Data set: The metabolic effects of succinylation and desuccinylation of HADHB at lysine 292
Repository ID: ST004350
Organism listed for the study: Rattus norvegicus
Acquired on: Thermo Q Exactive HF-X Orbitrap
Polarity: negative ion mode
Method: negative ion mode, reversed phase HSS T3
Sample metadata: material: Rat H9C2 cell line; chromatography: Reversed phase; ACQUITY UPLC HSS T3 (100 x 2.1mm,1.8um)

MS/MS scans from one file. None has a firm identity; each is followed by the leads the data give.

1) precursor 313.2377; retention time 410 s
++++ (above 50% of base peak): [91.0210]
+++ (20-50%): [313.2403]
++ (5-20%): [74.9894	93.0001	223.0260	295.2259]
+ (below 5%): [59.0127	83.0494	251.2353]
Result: Composition C18H33O4-; not identified further. This scan alone may not settle the call. Some main peaks are unassigned, so the spectrum may be mixed.

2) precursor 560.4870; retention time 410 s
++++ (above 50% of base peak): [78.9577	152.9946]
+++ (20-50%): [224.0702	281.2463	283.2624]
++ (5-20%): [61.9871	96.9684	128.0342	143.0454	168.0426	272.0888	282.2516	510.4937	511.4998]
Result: Fragments with one fitting formula: 143.0454 C5H7N2O3-, 128.0342 C5H6NO3-. No confident formula. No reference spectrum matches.

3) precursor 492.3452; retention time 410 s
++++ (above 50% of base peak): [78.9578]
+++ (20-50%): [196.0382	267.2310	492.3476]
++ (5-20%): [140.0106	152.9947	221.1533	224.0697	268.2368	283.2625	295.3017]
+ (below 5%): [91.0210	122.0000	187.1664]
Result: A weak lead: LPE O-20:1, C25H52NO6P, [M-H]-.
Peaks: m/z 492.3476 C25H51NO6P- (precursor) | m/z 283.2625 C18H35O2- | m/z 267.2310 C17H31O2- | m/z 221.1533 C14H21O2- | m/z 152.9947 C3H6O5P- | m/z 140.0106 C2H7NO4P- | m/z 122.0000 C2H5NO3P- | m/z 78.9578 O3P-
